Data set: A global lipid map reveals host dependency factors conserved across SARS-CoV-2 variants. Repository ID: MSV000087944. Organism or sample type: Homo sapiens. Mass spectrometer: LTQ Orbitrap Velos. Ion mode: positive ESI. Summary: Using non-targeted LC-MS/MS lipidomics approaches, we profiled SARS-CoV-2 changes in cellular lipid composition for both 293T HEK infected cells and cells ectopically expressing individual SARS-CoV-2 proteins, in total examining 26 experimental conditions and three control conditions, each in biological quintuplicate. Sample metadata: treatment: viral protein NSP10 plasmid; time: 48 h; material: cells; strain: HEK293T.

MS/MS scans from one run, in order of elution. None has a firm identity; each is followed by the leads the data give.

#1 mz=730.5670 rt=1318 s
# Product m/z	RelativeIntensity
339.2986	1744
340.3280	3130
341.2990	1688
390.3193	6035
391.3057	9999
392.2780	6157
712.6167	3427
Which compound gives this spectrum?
Ion formula probably C41H79NO7P+. The selected precursor is its M+2 isotope peak.

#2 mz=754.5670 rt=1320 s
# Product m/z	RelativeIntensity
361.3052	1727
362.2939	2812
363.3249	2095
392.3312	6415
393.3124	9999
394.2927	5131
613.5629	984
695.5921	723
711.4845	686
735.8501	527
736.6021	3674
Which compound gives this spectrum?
Ion formula probably C43H79NO7P+. The selected precursor is its M+2 isotope peak.

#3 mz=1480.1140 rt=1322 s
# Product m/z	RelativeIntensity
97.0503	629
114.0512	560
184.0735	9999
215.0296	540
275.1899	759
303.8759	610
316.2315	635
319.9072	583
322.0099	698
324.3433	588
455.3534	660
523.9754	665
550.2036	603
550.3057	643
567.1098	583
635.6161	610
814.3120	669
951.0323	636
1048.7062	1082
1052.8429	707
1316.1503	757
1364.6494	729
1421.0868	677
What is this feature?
Ion formula probably C84H157N2O14P2+.
Peak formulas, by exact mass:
  m/z 184.0735 C5H15NO4P+
  m/z 322.0099 C6H14NO10P2+
  m/z 1048.7062 C58H102N2O10P2+•

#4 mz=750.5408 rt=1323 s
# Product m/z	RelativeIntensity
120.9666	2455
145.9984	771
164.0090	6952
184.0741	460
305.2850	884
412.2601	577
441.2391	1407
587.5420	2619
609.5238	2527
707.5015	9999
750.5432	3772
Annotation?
Tentatively the lipid PE O-36:3 (C41H78NO7P, [M+Na]+). Another ion of the same compound would help confirm this.
Peak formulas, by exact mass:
  m/z 145.9984 C2H6NNaO3P+
  m/z 164.0090 C2H8NNaO4P+
  m/z 305.2850 C21H37O+
  m/z 412.2601 C20H40NNaO4P+
  m/z 441.2391 C21H39NaO6P+
  m/z 587.5420 C39H71O3+
  m/z 609.5238 C39H70NaO3+
  m/z 707.5015 C39H73NaO7P+ (loss of C2H5N)
  m/z 750.5432 precursor

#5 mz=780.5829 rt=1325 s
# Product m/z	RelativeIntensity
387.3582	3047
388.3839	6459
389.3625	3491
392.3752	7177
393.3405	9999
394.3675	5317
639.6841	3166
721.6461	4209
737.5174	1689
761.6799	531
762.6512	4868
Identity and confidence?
Ion formula probably C45H81NO7P+. The selected precursor is its M+2 isotope peak.

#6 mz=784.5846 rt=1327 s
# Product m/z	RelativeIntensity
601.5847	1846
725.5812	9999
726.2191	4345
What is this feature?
Ion formula probably C42H84NNaO8P+.

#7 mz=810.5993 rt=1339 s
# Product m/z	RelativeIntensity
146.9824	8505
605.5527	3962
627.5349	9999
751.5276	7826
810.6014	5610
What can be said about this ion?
Ion formula probably C44H86NNaO8P+. A better scan would help confirm this.
Peak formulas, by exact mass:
  m/z 146.9824 C2H5NaO4P+
  m/z 605.5527 C39H73O4+
  m/z 751.5276 C41H77NaO8P+ (loss of C3H9N)
  m/z 810.6014 precursor

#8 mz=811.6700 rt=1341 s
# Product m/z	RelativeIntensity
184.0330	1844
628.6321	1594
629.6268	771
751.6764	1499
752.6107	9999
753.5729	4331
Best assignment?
Lipid SM 42:3;O2 (C47H91N2O6P, [M+H]+); chains and positions are not fixed. A better scan would help confirm this.
Peak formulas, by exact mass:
  m/z 629.6268 C43H81O2+
  m/z 752.6107 C45H85O6P+•
